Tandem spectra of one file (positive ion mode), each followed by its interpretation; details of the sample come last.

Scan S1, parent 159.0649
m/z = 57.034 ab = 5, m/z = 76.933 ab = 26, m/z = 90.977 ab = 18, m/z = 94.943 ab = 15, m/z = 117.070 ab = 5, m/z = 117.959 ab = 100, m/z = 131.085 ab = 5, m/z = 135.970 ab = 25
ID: Likely inorganic or metal-containing ion. RT 451 s.

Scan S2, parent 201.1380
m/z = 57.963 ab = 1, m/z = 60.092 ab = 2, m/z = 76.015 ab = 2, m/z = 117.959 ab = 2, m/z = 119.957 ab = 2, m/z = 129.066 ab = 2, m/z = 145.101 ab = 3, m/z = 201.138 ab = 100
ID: Composition C13H17N2+; not identified further. A better scan would help confirm this. RT 452 s.

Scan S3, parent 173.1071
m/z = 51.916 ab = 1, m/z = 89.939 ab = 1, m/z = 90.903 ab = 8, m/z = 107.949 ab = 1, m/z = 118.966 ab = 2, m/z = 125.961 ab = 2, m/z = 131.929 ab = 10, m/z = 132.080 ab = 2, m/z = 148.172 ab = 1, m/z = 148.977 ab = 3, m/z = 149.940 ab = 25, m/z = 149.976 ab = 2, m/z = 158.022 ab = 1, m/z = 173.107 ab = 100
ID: Likely inorganic or metal-containing ion. RT 452 s.

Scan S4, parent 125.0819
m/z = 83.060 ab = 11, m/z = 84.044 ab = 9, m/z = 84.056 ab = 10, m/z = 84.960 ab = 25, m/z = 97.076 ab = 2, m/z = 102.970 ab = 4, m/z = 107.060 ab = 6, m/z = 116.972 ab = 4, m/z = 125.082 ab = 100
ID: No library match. Formula: undetermined. Small ions: 97.076 C5H9N2+, 84.056 C3H6N3+, 84.044 C4H6NO+, 83.060 C4H7N2+. Often a marker: 84.044 (glutamate or glutamine fragment); isomers are possible. RT 454 s.

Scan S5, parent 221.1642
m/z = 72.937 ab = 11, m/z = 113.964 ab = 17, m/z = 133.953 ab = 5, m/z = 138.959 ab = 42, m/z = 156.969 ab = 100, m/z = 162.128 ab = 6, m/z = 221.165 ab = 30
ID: Likely inorganic or metal-containing ion. RT 456 s.

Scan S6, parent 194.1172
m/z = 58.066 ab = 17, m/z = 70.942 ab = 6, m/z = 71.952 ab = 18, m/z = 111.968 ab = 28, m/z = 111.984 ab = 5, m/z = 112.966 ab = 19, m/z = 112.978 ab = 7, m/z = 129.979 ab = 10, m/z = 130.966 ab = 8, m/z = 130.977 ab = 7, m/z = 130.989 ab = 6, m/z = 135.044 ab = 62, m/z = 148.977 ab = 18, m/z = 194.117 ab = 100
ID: C11H16NO2+; most likely C11H16NO2 as [M]+. No structure assigned. RT 456 s.

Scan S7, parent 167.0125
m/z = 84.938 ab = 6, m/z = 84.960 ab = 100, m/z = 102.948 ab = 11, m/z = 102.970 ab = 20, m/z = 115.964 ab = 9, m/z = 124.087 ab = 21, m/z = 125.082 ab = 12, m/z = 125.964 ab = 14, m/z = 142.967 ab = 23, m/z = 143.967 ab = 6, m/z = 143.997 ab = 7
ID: Likely inorganic or metal-containing ion. RT 457 s.

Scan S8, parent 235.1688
m/z = 83.085 ab = 8 ion = C6H11+, m/z = 95.085 ab = 7 ion = C7H11+, m/z = 119.085 ab = 13 ion = C9H11+, m/z = 132.899 ab = 5, m/z = 189.163 ab = 100 ion = C14H21+ (loss of CH2O2), m/z = 190.986 ab = 6, m/z = 199.819 ab = 5, m/z = 223.099 ab = 6
ID: C15H23O2+; most likely C15H22O2 as [M+H]+. No structure assigned. RT 459 s.

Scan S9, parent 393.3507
m/z = 95.085 ab = 33 ion = C7H11+, m/z = 109.101 ab = 11 ion = C8H13+, m/z = 121.101 ab = 10 ion = C9H13+, m/z = 123.117 ab = 11 ion = C9H15+, m/z = 133.101 ab = 21 ion = C10H13+, m/z = 149.132 ab = 21 ion = C11H17+, m/z = 159.117 ab = 37 ion = C12H15+, m/z = 161.132 ab = 11 ion = C12H17+, m/z = 163.148 ab = 22 ion = C12H19+, m/z = 177.163 ab = 19 ion = C13H21+, m/z = 187.148 ab = 22 ion = C14H19+, m/z = 189.164 ab = 19 ion = C14H21+, m/z = 201.164 ab = 19 ion = C15H21+, m/z = 393.351 ab = 100 ion = C29H45+ precursor
ID: Best ion formula, uncertain: C29H45+. RT 461 s.
Possible structures for C29H44 [M+H]+ (probability): Cc1ccc2c(c1C)CCC1C2(C)CCC2C3(C)CCCC(C)(C)C3CCC12C 12%; other 88%

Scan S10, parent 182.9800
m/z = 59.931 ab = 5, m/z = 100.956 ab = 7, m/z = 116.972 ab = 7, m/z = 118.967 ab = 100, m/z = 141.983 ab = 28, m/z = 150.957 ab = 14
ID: Likely inorganic or metal-containing ion. RT 462 s.

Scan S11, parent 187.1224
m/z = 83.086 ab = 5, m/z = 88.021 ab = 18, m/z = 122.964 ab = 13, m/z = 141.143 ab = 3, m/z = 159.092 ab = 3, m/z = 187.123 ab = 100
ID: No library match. Formula: undetermined. Losses from the precursor: C2H4 to 159.092. Small ions: 159.092 C10H11N2+, 83.086 C6H11+. Often a marker: 159.092 (tryptophan immonium); isomers are possible. RT 463 s.

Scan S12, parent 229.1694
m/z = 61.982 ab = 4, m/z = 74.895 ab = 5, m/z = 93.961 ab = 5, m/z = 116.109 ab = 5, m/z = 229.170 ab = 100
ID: Best ion formula, uncertain: C15H21N2+. RT 466 s.

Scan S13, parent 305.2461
m/z = 67.054 ab = 12 ion = C5H7+, m/z = 79.054 ab = 10 ion = C6H7+, m/z = 81.070 ab = 36 ion = C6H9+, m/z = 87.977 ab = 15, m/z = 93.070 ab = 14 ion = C7H9+, m/z = 107.085 ab = 11 ion = C8H11+, m/z = 121.101 ab = 30 ion = C9H13+, m/z = 161.132 ab = 8 ion = C12H17+, m/z = 177.164 ab = 12 ion = C13H21+, m/z = 207.136 ab = 9, m/z = 221.153 ab = 17 ion = C14H21O2+ (loss of C6H12), m/z = 245.225 ab = 10 ion = C18H29+ (loss of C2H4O2), m/z = 287.238 ab = 12, m/z = 305.247 ab = 100 ion = C20H33O2+ precursor
ID: A weak lead: FA 20:4, C20H32O2, [M+H]+. RT 467 s.

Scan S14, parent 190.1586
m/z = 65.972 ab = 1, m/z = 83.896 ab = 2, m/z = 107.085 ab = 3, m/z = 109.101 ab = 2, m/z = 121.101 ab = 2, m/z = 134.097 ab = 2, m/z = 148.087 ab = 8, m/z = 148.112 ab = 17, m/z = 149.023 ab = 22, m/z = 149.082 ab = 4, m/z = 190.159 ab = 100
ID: Composition C13H20N+; not identified further. RT 468 s.

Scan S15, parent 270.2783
m/z = 53.037 ab = 5, m/z = 57.070 ab = 25 ion = C4H9+, m/z = 63.999 ab = 4, m/z = 71.086 ab = 30 ion = C5H11+, m/z = 78.912 ab = 5, m/z = 87.903 ab = 5, m/z = 105.981 ab = 6, m/z = 117.019 ab = 6, m/z = 140.958 ab = 6, m/z = 158.154 ab = 36 ion = C9H20NO+, m/z = 191.153 ab = 8, m/z = 256.958 ab = 6, m/z = 270.278 ab = 100 ion = C17H36NO+ precursor
ID: Composition C17H36NO+; not identified further. A better scan would help confirm this. RT 470 s.
Possible structures for C17H35NO [M+H]+ (probability): 7-methyl-N-octyloctanamide, CCCCCCCCNC(=O)CCCCCC(C)C 22%; Capsi-amide, CC(=O)NCCCCCCCCCCCCC(C)C 6%; N-octylnonanamide, CCCCCCCCNC(=O)CCCCCCCC 4%; other 68%

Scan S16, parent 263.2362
m/z = 57.070 ab = 16 ion = C4H9+, m/z = 67.055 ab = 40 ion = C5H7+, m/z = 69.070 ab = 18 ion = C5H9+, m/z = 81.070 ab = 62 ion = C6H9+, m/z = 93.070 ab = 20 ion = C7H9+, m/z = 95.085 ab = 50 ion = C7H11+, m/z = 107.085 ab = 18 ion = C8H11+, m/z = 109.101 ab = 41 ion = C8H13+, m/z = 121.101 ab = 22 ion = C9H13+, m/z = 123.116 ab = 20 ion = C9H15+, m/z = 133.101 ab = 19 ion = C10H13+, m/z = 149.132 ab = 16 ion = C11H17+, m/z = 245.226 ab = 47 ion = C18H29+ (loss of H2O), m/z = 263.236 ab = 100 ion = C18H31O+ precursor
ID: Composition C18H31O+; not identified further. Likely class: Fatty Acyls. RT 472 s.

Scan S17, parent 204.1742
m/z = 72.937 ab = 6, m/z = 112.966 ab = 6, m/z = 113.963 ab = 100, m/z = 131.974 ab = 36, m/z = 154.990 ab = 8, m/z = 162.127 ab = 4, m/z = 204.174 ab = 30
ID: Best ion formula, uncertain: C14H22N+. This ion alone may not settle the call. Much of the strong signal is not assigned to this ion. RT 472 s.

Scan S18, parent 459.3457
m/z = 149.096 ab = 17 ion = C10H13O+, m/z = 165.091 ab = 100 ion = C10H13O2+, m/z = 166.094 ab = 5, m/z = 205.122 ab = 18 ion = C13H17O2+, m/z = 256.778 ab = 4
ID: C29H47O4+; most likely C29H46O4 as [M+H]+. No structure assigned. Likely class: Prenol lipids. RT 473 s.
Possible structures for C29H46O4 [M+H]+ (probability): CC(=CCCC(C)CCCC(C)CCCC1(C)CCc2c(C)c(O)c(C)c(C)c2O1)C(=O)O (in silico) 9%; Cc1c(C)c2c(c(C=O)c1O)CCC(C)(C(=O)CCC(C)CCCC(C)CCCC(C)C)O2 7%; Cc1c(C)c2c(c(C)c1OCCCCC(=O)O)CCC(C)(C=CCC(C)CCCC(C)C)O2 4%; other 80%

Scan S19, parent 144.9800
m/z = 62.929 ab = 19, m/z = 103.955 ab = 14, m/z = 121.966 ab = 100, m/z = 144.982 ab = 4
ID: Likely inorganic or metal-containing ion. A better scan would help confirm this. RT 477 s.

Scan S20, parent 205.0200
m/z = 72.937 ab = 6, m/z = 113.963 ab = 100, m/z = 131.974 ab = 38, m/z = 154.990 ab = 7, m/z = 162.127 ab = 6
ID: Likely inorganic or metal-containing ion. RT 478 s.

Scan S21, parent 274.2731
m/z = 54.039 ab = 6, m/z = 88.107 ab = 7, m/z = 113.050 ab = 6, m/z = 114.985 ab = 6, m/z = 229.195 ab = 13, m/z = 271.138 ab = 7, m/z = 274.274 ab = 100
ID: Composition C16H36NO2+; not identified further. A better scan would help confirm this. RT 480 s.

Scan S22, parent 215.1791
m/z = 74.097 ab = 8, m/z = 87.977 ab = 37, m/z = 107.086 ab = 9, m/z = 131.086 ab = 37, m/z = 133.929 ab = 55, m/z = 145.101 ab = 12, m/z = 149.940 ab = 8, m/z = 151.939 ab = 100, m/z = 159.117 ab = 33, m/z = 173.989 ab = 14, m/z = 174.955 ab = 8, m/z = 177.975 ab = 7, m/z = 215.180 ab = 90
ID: Composition C16H23+; not identified further. A better scan would help confirm this. RT 483 s.

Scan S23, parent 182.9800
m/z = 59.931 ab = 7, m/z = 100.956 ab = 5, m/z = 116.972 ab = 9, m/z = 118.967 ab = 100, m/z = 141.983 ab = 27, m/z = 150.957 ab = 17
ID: Likely inorganic or metal-containing ion. RT 483 s.

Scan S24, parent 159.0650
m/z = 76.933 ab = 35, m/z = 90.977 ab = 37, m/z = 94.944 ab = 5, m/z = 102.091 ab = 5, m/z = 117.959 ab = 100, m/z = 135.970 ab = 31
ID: Likely inorganic or metal-containing ion. RT 483 s.

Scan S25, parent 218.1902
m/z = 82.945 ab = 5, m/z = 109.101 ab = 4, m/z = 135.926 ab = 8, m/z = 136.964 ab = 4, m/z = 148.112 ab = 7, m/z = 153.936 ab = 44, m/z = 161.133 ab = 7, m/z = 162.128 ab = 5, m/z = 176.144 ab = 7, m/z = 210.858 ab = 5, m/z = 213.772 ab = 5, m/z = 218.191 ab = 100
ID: Best ion formula, uncertain: C15H24N+. A better scan would help confirm this. RT 484 s.

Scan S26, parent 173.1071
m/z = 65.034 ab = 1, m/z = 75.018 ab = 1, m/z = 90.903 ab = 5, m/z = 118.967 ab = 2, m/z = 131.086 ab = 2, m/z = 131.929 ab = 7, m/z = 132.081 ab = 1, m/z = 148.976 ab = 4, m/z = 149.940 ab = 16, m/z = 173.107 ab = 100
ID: Likely inorganic or metal-containing ion. A better scan would help confirm this. RT 485 s.

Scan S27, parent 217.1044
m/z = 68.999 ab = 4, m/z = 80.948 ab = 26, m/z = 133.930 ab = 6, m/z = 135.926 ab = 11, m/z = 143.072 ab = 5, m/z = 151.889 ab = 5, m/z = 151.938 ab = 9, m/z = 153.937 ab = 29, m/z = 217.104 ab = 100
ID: Likely inorganic or metal-containing ion. RT 485 s.

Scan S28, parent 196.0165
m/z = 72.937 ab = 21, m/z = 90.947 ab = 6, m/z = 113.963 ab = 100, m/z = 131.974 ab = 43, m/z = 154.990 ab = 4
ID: Likely inorganic or metal-containing ion. RT 485 s.

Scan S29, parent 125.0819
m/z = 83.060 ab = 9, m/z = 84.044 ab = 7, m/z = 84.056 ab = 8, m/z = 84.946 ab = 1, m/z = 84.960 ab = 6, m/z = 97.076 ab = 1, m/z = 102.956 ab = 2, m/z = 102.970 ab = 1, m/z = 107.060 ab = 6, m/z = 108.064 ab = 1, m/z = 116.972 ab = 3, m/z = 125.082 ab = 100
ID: Best ion formula, uncertain: C5H9N4+. RT 486 s.

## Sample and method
Organism: Rattus norvegicus
Mass spectrometer: Q Exactive
Preparation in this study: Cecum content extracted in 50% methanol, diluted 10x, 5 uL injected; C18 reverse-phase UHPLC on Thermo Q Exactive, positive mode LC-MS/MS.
Sample metadata: method: C18 reverse phase, positive mode, Q Exactive; extract: 50% MeOH; material: cecum; setting: site MI
Title: CMI - SEED - Cecum Metabolomics
